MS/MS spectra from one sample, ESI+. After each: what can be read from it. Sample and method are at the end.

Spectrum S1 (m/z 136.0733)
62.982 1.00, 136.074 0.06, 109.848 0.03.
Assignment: Best ion formula, uncertain: C6H11NNaO+. This ion alone may not settle the call. Some main peaks are unassigned, so the spectrum may be mixed. Retention time: 0.3 min.

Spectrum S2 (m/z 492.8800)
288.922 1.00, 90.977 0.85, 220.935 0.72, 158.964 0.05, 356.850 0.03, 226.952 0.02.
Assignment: Likely inorganic or metal-containing ion. (p = 0.80). Retention time: 0.3 min.

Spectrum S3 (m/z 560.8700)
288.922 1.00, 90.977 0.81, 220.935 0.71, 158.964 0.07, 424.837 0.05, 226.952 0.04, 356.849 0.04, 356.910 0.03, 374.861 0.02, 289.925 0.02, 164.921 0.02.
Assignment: Likely inorganic or metal-containing ion. (p = 0.80). Retention time: 0.3 min.

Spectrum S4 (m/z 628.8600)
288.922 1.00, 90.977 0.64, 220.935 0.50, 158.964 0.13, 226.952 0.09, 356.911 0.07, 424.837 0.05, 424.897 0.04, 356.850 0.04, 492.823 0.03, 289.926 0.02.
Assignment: Likely inorganic or metal-containing ion. (p = 0.80). Retention time: 0.3 min.

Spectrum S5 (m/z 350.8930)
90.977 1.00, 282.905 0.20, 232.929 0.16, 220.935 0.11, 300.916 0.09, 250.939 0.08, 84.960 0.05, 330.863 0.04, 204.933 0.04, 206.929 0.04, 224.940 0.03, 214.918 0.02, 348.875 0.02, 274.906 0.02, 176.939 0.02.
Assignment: Likely inorganic or metal-containing ion. (p = 0.80). Retention time: 0.3 min.

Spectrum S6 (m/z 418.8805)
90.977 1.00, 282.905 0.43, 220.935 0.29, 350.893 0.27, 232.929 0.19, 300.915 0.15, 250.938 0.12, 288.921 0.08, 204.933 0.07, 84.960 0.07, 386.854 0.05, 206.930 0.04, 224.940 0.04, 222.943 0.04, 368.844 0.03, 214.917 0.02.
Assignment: Likely inorganic or metal-containing ion. (p = 0.80). Retention time: 0.3 min.

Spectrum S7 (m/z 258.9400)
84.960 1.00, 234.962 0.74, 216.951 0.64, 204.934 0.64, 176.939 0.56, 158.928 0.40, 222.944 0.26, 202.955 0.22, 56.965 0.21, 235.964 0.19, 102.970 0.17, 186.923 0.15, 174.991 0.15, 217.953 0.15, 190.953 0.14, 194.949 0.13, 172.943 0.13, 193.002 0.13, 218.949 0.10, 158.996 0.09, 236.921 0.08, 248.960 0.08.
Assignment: Likely inorganic or metal-containing ion. (p = 0.80). Retention time: 0.4 min.

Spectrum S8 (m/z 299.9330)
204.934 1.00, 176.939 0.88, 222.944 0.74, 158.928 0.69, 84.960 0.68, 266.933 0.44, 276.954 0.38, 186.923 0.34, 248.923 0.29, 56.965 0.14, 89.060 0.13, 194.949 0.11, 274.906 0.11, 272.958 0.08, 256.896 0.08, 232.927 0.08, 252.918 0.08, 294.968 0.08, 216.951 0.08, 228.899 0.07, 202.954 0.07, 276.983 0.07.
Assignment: Likely inorganic or metal-containing ion. (p = 0.65). Retention time: 0.4 min.

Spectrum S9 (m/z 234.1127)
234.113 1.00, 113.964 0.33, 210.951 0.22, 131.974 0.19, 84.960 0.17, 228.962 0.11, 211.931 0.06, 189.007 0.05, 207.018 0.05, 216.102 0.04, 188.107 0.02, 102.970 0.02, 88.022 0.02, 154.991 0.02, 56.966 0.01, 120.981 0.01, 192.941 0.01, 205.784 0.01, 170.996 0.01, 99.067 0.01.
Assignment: Best ion formula, uncertain: C13H16NO3+. This ion alone may not settle the call. Some main peaks are unassigned, so the spectrum may be mixed. Retention time: 0.5 min.

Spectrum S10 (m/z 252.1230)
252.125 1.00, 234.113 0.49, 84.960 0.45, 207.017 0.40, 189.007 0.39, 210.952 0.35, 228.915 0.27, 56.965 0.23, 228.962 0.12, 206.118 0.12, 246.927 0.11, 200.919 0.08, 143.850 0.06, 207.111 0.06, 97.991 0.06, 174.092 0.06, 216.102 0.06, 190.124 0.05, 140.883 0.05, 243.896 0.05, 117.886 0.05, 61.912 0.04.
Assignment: Mass differences fit H2O to 234.113, 2 H2O to 216.102, CH2O2 to 206.118. Retention time: 0.5 min.

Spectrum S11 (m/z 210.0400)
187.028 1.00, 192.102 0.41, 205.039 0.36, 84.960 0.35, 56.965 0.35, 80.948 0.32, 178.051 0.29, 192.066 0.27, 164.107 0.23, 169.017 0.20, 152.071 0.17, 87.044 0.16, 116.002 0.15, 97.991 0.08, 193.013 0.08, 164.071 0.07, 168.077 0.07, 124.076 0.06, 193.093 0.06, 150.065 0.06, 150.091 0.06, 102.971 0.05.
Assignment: Not annotated. Retention time: 0.8 min.

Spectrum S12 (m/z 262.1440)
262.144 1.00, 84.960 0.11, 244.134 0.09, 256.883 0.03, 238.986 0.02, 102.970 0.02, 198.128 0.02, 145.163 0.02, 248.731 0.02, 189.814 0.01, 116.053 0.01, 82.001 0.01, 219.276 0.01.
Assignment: Best ion formula, uncertain: C15H20NO3+. This scan alone may not settle the call. Retention time: 0.8 min.

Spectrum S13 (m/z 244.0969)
226.087 1.00 C14H12NO2+ loss of H2O, 244.098 0.10 C14H14NO3+ (precursor), 203.023 0.10, 227.090 0.07, 221.033 0.07, 148.978 0.03, 213.817 0.02, 185.012 0.02.
Assignment: Best ion formula, uncertain: C14H14NO3+. This spectrum alone may not be enough to confirm it. (p = 0.61). Retention time: 0.9 min.

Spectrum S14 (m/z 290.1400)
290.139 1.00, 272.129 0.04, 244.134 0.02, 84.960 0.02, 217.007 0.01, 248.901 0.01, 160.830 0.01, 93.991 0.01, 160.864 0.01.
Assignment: Mass differences fit H2O to 272.129, CH2O2 to 244.134. Retention time: 1.0 min.

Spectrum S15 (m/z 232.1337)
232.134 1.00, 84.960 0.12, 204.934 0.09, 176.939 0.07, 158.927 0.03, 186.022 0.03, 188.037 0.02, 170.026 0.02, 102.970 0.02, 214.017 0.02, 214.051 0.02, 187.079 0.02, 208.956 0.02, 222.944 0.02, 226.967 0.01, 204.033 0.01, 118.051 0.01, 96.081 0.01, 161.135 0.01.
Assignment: Best ion formula, uncertain: C14H18NO2+. This ion alone may not settle the call. Retention time: 1.0 min.

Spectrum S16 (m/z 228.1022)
210.092 1.00 C14H12NO+ loss of H2O, 228.102 0.18 C14H14NO2+ (precursor), 114.092 0.11, 211.094 0.09, 163.941 0.06, 181.951 0.05, 84.960 0.03.
Assignment: Ion C14H14NO2+, likely [M+H]+ of C14H13NO2; structure open. (p = 0.71). Retention time: 1.2 min.

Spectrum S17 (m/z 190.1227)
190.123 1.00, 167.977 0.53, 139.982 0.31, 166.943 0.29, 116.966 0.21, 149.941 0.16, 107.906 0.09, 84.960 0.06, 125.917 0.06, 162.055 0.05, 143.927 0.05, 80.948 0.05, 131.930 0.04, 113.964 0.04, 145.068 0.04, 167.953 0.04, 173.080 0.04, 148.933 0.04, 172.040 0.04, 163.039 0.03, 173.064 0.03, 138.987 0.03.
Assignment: Best ion formula, uncertain: C12H16NO+. This scan alone may not settle the call. Retention time: 1.3 min.

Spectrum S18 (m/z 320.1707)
74.097 1.00 C4H12N+, 80.948 0.03, 309.282 0.03, 224.842 0.03, 218.085 0.02, 75.100 0.02.
Assignment: Best ion formula, uncertain: C14H26NO7+. This ion alone may not settle the call. (p = 0.63). Retention time: 1.4 min.

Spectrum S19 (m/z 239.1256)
239.126 1.00 C11H20NaO4+ (precursor), 89.060 0.53 C4H9O2+ loss of C7H11NaO2, 133.086 0.20 C6H13O3+ loss of C5H7NaO, 222.114 0.18, 84.960 0.08, 223.097 0.06, 221.116 0.06 C11H18NaO3+ loss of H2O, 220.097 0.06, 195.123 0.05, 73.029 0.04 C3H5O2+ loss of C8H15NaO2, 117.055 0.04 C5H9O3+ loss of C6H11NaO, 192.102 0.04, 179.034 0.04, 101.948 0.03, 61.945 0.03.
Assignment: Best ion formula, uncertain: C11H20NaO4+. This spectrum alone may not be enough to confirm it. (p = 0.78). Retention time: 1.4 min.

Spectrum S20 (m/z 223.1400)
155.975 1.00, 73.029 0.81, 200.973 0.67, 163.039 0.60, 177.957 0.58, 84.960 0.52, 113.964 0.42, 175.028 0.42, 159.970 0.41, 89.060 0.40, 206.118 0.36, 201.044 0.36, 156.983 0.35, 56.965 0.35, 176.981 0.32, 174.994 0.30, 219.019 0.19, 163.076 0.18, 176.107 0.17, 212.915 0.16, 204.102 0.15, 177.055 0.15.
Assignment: Fragments with one fitting formula: 89.060 C4H9O2+. Possible markers: 89.060 (polyethylene glycol unit). Retention time: 1.4 min.

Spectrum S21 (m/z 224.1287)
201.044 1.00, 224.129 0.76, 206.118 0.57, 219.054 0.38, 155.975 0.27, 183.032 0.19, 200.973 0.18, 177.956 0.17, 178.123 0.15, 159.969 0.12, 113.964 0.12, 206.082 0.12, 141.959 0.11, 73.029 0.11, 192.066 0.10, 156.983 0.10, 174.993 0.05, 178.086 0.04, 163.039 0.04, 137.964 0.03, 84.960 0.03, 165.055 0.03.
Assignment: Best ion formula, uncertain: C12H18NO3+. Some main peaks are unassigned, so the spectrum may be mixed. Retention time: 1.6 min.

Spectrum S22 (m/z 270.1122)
270.113 1.00 C16H16NO3+ (precursor), 252.103 0.07 C16H14NO2+ loss of H2O, 224.108 0.05 C15H14NO+ loss of CH2O2, 84.960 0.05, 103.075 0.04, 59.050 0.04 C3H7O+, 89.060 0.02, 176.071 0.01 C10H10NO2+ loss of C6H6O, 253.166 0.01, 133.086 0.01, 102.971 0.01, 147.068 0.01 C9H9NO+•, 255.087 0.01, 228.917 0.01, 152.971 0.01, 70.975 0.01.
Assignment: Best ion formula, uncertain: C16H16NO3+. (p = 0.72). Retention time: 1.6 min.
Chance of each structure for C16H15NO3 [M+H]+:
- 17% alpha-(4-methoxyphenyl)-6-methyl-2-pyridineacrylic acid, COc1ccc(C(=Cc2cccc(C)n2)C(=O)O)cc1
- 83% other

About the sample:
Source given for the study: environmental samples
MS platform: Q Exactive
Preparation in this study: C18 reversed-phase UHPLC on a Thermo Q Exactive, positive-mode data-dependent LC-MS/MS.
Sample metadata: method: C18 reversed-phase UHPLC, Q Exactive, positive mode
Data set: EMP 500 Metabolomics
MassIVE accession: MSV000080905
